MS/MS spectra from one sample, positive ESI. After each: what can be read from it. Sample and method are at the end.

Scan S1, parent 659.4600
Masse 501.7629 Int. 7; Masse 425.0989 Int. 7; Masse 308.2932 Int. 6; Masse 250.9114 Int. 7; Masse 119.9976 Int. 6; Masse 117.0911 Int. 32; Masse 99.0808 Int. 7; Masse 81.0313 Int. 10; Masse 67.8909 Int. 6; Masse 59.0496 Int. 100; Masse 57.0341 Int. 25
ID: Low-mass fragments fit 117.0911 C6H13O2+, 99.0808 C6H11O+, 59.0496 C3H7O+, 57.0341 C3H5O+. Formula candidates: C36H64N2NaO7+ (69% of fragment height). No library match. Retention time: 8.5 min.

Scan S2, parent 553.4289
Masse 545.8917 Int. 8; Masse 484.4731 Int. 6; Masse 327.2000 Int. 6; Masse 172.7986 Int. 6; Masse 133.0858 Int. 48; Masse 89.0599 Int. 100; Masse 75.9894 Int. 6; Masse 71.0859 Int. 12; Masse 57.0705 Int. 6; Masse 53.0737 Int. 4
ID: Likely formula C29H60O9 ([M+H]+, ion C29H61O9+). Retention time: 7.3 min.
Ranked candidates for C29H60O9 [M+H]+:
- CCCCCCCCCCCC(C)OCCOCCOCCOCCOCCOCCOCCOCCO 14%
- CCCCCCCCCCCCCOCCOCCOCCOCCOCCOCCOCCOCCO 11%
- other 75%
Peak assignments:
- 57.0705 = C4H9+
- 71.0859 = C5H11+
- 89.0599 = C4H9O2+
- 133.0858 = C6H13O3+

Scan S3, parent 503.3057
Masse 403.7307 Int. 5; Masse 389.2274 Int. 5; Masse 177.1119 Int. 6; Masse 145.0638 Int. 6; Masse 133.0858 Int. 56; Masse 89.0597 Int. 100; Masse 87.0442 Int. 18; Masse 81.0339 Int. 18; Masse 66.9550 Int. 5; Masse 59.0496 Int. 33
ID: Likely undecaethylene glycol, OCCOCCOCCOCCOCCOCCOCCOCCOCCOCCOCCO (C22H46O12, [M+H]+). Likely class: Organooxygen compounds. Retention time: 7.3 min.
Ranked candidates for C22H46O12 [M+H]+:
- undecaethylene glycol, OCCOCCOCCOCCOCCOCCOCCOCCOCCOCCOCCO 83%
- other 17%
Peak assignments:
- 59.0496 = C3H7O+
- 81.0339 = C5H5O+
- 87.0442 = C4H7O2+
- 89.0597 = C4H9O2+ (piece *CCOCCO)
- 133.0858 = C6H13O3+ (piece *CCOCCOCCO)
- 177.1119 = C8H17O4+ (piece *CCOCCOCCOCCO)

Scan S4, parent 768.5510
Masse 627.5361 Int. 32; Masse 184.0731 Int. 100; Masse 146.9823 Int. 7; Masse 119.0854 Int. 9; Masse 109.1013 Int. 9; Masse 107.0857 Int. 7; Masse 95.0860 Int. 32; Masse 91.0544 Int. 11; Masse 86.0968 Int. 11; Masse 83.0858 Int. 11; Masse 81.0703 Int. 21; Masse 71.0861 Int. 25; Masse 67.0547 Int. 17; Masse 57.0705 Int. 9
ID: Tentative composition C43H79NO8P+. Likely class: Glycerophospholipids. Retention time: 8.4 min.
Peak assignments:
- 57.0705 = C4H9+
- 67.0547 = C5H7+
- 71.0861 = C5H11+
- 81.0703 = C6H9+
- 83.0858 = C6H11+
- 86.0968 = C5H12N+
- 91.0544 = C7H7+
- 95.0860 = C7H11+
- 107.0857 = C8H11+
- 109.1013 = C8H13+
- 119.0854 = C9H11+
- 184.0731 = C5H15NO4P+
- 627.5361 = C41H71O4+

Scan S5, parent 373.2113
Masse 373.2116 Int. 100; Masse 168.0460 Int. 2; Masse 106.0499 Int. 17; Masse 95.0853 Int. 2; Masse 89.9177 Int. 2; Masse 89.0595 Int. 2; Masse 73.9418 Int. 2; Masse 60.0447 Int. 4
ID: Low-mass fragments fit 106.0499 C3H8NO3+, 95.0853 C7H11+, 89.0595 C4H9O2+, 60.0447 C2H6NO+. Formula candidates: C21H29N2O4+ (69% of fragment height). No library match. Retention time: 7.7 min.

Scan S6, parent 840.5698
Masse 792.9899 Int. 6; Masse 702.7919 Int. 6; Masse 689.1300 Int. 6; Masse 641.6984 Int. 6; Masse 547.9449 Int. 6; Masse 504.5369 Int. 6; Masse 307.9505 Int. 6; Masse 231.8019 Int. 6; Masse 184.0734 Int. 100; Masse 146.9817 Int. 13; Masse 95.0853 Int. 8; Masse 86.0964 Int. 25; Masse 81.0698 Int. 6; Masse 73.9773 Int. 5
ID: Tentative composition C44H84NNaO10P+. This ion alone may not settle the call. Retention time: 8.7 min.
Peak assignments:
- 81.0698 = C6H9+
- 86.0964 = C5H12N+
- 95.0853 = C7H11+
- 146.9817 = C2H5NaO4P+

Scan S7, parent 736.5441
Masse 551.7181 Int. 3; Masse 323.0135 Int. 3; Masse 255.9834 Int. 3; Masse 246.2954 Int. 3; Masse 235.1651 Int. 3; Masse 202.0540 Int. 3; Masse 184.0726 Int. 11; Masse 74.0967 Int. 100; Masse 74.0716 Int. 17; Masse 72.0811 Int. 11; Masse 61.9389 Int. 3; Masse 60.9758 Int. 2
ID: Low-mass fragments fit 74.0967 C4H12N+, 74.0716 C2H8N3+, 72.0811 C4H10N+. No formula scored well. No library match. Retention time: 10.5 min.

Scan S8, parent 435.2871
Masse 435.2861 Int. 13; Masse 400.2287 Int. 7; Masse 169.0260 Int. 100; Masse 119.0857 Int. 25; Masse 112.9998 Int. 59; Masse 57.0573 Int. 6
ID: Tentative composition C22H44O6P+. This ion alone may not settle the call. Retention time: 6.7 min.
Peak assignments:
- 112.9998 = CH6O4P+
- 119.0857 = C9H11+
- 169.0260 = C4H10O5P+
- 435.2861 = C22H44O6P+ precursor

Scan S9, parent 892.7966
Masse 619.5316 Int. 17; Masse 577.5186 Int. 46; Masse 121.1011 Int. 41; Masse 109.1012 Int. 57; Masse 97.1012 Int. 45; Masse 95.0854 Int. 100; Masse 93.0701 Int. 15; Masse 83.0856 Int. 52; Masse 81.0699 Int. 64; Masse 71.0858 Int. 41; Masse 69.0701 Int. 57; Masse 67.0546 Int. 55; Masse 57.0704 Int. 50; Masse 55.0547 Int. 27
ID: [M+NH4]+ of C55H102O7; a weak lead is CCCCCC=CCC=CCCCCCCCC(=O)OCC(CO)OC(=O)CCCCCCCC(CCCCCCCCC)OC(=O)CCCCCCCCCCCCCCC or something close to it. Retention time: 10.2 min.
Peak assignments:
- 55.0547 = C4H7+
- 57.0704 = C4H9+
- 67.0546 = C5H7+
- 69.0701 = C5H9+
- 71.0858 = C5H11+
- 81.0699 = C6H9+
- 83.0856 = C6H11+
- 93.0701 = C7H9+
- 95.0854 = C7H11+
- 97.1012 = C7H13+
- 109.1012 = C8H13+
- 121.1011 = C9H13+
- 577.5186 = C37H69O4+
- 619.5316 = C39H71O5+

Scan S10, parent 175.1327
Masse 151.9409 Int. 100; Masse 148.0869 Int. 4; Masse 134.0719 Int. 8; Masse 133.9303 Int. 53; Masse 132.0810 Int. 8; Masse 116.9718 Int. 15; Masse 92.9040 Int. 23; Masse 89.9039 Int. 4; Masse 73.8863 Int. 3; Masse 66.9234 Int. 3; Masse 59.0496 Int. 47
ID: Likely formula C9H18O3 ([M+H]+, ion C9H19O3+). Some main peaks are unassigned, so the spectrum may be mixed. Retention time: 7.6 min.

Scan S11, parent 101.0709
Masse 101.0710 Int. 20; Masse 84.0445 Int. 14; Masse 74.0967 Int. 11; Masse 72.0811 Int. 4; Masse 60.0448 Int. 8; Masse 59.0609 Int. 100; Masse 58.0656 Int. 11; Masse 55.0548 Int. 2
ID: Likely formula C4H8N2O ([M+H]+, ion C4H9N2O+). This scan alone may not settle the call. Retention time: 11.7 min.
Peak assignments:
- 58.0656 = C3H8N+ loss of HNCO
- 59.0609 = C2H7N2+ loss of C2H2O
- 60.0448 = C2H6NO+ loss of C2H3N
- 84.0445 = C4H6NO+ loss of NH3
- 101.0710 = C4H9N2O+ precursor

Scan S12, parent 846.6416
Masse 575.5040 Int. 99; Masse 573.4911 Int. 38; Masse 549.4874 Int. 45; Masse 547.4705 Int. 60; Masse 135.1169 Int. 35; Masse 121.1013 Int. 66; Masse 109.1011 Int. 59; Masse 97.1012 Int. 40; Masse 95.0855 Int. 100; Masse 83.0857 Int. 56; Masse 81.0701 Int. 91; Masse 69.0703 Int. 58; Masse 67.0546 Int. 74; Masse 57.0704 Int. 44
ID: Low-mass fragments fit 135.1169 C10H15+, 121.1013 C9H13+, 109.1011 C8H13+, 97.1012 C7H13+, 95.0855 C7H11+, 83.0857 C6H11+, 81.0701 C6H9+, 69.0703 C5H9+, 67.0546 C5H7+, 57.0704 C4H9+. No formula scored well. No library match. Retention time: 10.4 min.

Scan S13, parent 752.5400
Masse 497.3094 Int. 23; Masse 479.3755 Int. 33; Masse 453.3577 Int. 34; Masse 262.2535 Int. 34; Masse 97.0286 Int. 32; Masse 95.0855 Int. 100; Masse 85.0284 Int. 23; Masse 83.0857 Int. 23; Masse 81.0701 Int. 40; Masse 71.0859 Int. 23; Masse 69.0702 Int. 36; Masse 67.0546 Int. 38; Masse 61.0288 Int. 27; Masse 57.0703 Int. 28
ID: Low-mass fragments fit 97.0286 C5H5O2+, 95.0855 C7H11+, 85.0284 C4H5O2+, 83.0857 C6H11+, 81.0701 C6H9+, 71.0859 C5H11+, 69.0702 C5H9+, 67.0546 C5H7+, 61.0288 C2H5O2+, 57.0703 C4H9+. No formula scored well. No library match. Retention time: 10.0 min.

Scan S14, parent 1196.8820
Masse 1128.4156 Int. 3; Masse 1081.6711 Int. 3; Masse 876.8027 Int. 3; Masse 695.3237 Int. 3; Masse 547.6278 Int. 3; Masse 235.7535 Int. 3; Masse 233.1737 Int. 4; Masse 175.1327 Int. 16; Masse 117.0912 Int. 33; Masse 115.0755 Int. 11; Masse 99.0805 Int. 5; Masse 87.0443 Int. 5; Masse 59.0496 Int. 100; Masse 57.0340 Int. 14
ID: [M+NH4]+ of C60H122O21; best candidate, uncertain: CC(O)COC(C)COC(C)COC(C)COC(C)COC(C)COC(C)COC(C)COC(C)COC(C)COC(C)COC(C)COC(C)COC(C)COC(C)COC(C)COC(C)COC(C)COC(C)COC(C)CO. Retention time: 8.1 min.
Ranked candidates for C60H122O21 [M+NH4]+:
- CC(O)COC(C)COC(C)COC(C)COC(C)COC(C)COC(C)COC(C)COC(C)COC(C)COC(C)COC(C)COC(C)COC(C)COC(C)COC(C)COC(C)COC(C)COC(C)COC(C)CO 53%
- other 47%
Peak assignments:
- 57.0340 = C3H5O+
- 59.0496 = C3H7O+
- 87.0443 = C4H7O2+
- 99.0805 = C6H11O+
- 115.0755 = C6H11O2+
- 117.0912 = C6H13O2+
- 175.1327 = C9H19O3+

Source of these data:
Organism: Mus musculus
MS platform: Q Exactive
Preparation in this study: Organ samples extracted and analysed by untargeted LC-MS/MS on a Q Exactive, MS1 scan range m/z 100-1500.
Sex: female
Material: brain
Title: ABX 3D Mouse Plates 22-28
